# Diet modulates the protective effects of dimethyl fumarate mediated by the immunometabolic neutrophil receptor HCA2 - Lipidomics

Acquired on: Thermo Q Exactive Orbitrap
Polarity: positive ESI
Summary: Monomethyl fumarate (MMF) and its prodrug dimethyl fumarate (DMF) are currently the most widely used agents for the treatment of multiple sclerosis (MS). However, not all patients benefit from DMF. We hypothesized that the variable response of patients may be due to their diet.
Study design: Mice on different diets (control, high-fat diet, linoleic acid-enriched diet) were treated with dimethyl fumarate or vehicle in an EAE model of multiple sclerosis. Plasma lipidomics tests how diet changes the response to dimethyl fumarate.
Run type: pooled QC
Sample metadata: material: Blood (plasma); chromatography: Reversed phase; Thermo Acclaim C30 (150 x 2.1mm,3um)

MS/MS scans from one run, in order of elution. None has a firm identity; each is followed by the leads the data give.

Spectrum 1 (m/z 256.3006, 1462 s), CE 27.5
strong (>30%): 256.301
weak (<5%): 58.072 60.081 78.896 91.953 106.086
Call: Composition C17H38N+; not identified further.

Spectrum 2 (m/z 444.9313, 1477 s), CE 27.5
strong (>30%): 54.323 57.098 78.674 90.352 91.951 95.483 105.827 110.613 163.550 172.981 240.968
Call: Likely inorganic or metal-containing ion. Estimated probability 0.80.

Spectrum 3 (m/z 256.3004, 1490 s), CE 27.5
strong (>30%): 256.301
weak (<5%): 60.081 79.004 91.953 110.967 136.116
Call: Composition C17H38N+; not identified further.
